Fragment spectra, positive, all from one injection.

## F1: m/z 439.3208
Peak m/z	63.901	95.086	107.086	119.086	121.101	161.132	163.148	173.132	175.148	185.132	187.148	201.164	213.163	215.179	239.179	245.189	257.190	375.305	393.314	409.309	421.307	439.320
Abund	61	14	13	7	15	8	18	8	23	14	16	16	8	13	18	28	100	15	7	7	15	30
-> Fragments with one fitting formula: 173.132 C13H17+, 163.148 C12H19+, 161.132 C12H17+, 119.086 C9H11+, 107.086 C8H11+, 95.086 C7H11+. Eluted at 248 s.

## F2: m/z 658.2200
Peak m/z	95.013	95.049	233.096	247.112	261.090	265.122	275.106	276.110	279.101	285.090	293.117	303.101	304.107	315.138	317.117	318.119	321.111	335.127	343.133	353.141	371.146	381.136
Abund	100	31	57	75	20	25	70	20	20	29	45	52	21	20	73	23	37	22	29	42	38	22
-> Fragments with one fitting formula: 95.049 C6H7O+, 95.013 C5H3O2+. Eluted at 250 s.

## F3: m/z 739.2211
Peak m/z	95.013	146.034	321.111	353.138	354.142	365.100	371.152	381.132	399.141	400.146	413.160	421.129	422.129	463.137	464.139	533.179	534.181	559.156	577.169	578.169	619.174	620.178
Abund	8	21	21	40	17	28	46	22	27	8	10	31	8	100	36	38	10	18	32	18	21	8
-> Fragments with one fitting formula: 95.013 C5H3O2+. Eluted at 251 s.

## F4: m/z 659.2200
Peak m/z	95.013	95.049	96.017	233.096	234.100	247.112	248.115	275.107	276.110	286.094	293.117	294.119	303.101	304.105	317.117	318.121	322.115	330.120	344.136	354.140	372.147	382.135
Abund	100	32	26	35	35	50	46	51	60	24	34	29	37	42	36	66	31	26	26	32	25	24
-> Fragments with one fitting formula: 95.049 C6H7O+, 95.013 C5H3O2+. Eluted at 251 s.

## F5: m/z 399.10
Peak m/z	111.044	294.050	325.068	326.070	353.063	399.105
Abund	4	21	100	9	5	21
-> Unassigned. Eluted at 253 s.

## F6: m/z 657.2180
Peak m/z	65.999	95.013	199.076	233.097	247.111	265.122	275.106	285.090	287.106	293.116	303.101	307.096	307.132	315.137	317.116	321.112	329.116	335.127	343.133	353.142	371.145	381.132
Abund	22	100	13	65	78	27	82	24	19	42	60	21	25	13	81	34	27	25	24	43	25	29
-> Fragments with one fitting formula: 95.013 C5H3O2+. Eluted at 253 s.

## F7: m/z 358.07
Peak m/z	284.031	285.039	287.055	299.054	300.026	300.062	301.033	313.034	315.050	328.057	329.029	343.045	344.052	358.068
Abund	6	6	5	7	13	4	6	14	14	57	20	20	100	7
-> Probably not a sample metabolite as such: iron adduct ion, FeC14H22O7+. Eluted at 255 s.

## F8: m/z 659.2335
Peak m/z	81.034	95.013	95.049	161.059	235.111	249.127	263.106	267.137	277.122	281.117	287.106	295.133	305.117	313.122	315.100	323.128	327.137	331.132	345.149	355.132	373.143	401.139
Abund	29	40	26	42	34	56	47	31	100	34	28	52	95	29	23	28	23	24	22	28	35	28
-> Fragments with one fitting formula: 95.049 C6H7O+, 95.013 C5H3O2+, 81.034 C5H5O+. Eluted at 255 s.

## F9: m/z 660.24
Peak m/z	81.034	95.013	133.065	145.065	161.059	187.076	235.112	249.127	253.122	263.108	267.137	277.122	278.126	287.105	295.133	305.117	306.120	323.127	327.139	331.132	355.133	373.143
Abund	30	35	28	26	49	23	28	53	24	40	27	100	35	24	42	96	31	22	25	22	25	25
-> Ion formula probably C33H39O14+. What was isolated is the M+1 isotope of that ion. Eluted at 256 s.

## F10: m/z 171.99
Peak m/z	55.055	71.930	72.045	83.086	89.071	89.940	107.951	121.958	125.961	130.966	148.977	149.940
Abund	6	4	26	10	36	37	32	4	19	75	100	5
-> Reads as inorganic or metal-containing ion. Eluted at 258 s.

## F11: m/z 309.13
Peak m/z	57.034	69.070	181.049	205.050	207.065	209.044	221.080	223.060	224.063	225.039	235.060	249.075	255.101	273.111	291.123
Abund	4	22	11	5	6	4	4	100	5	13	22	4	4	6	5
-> Fragments with one fitting formula: 69.070 C5H9+. Eluted at 259 s.

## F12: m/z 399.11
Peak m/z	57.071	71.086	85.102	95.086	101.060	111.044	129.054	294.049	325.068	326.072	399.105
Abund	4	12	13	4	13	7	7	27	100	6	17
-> Fragments with one fitting formula: 111.044 C6H7O2+, 101.060 C5H9O2+, 85.102 C6H13+, 71.086 C5H11+. Eluted at 260 s.

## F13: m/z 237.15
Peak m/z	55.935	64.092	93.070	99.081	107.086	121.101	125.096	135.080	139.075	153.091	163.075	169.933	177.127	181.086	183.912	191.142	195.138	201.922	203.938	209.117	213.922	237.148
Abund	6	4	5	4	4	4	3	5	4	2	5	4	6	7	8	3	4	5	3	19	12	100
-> Fragments with one fitting formula: 107.086 C8H11+, 99.081 C6H11O+, 93.070 C7H9+. Eluted at 261 s.

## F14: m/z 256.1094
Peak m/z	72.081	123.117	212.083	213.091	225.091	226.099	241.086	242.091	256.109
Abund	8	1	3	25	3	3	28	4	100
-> Probably not a sample metabolite as such: calcium adduct ion, CaC10H20N2O3+. Eluted at 262 s.

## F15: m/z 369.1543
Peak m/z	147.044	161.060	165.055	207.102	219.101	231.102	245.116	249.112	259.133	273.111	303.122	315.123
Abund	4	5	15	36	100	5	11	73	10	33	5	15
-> No annotation. Eluted at 266 s.

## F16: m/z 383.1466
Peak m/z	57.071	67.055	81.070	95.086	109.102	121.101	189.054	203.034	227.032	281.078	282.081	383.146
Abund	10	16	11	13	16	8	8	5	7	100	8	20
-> Fragments with one fitting formula: 109.102 C8H13+, 95.086 C7H11+, 81.070 C6H9+, 67.055 C5H7+, 57.071 C4H9+. Eluted at 268 s.

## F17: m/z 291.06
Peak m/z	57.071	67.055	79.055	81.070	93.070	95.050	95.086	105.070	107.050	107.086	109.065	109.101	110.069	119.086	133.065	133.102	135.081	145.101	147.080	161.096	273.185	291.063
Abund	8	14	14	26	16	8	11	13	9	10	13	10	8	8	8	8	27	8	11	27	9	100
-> Fragments with one fitting formula: 109.065 C7H9O+, 107.050 C7H7O+, 105.070 C8H9+, 95.050 C6H7O+, 93.070 C7H9+, 81.070 C6H9+, 79.055 C6H7+, 67.055 C5H7+, 57.071 C4H9+. Eluted at 272 s.

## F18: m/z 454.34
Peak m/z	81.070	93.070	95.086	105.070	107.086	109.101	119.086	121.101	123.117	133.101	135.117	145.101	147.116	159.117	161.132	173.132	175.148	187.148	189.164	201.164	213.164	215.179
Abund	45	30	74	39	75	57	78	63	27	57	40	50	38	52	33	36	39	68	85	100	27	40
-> The ion is C30H45O3+. Class: Prenol lipids. What was isolated is the M+1 isotope of that ion. Eluted at 272 s.

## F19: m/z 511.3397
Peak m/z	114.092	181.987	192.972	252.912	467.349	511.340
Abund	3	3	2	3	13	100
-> Fragments with one fitting formula: 114.092 C6H12NO+. Eluted at 273 s.

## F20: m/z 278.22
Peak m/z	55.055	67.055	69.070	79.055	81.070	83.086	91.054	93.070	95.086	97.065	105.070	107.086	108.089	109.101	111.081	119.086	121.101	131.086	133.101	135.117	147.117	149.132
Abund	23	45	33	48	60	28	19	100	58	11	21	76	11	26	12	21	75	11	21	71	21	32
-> The ion is C18H29O2+. What was isolated is the M+1 isotope of that ion. Eluted at 274 s.

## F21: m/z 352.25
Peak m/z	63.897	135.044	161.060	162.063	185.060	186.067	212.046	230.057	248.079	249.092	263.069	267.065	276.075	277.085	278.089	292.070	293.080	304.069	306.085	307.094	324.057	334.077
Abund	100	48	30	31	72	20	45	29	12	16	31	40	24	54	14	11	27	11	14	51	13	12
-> Unknown. Eluted at 274 s.

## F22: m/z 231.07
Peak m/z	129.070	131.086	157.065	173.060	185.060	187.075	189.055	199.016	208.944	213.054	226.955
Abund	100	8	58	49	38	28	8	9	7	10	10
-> Fragments with one fitting formula: 129.070 C10H9+. Eluted at 274 s.

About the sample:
Organism or sample type: Euphorbiaceae
Mass spectrometer: Q-Exactive Plus
Preparation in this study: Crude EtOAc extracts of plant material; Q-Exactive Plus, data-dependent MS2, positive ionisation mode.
Extract: ethyl acetate
Setting: New Caledonia
Method: Q-Exactive Plus, ddMS2, positive mode
Material: plant crude extract
Title: New Caledonian Euphorbiaceae part1
Keywords: euphorbiaceae, new-caledonia
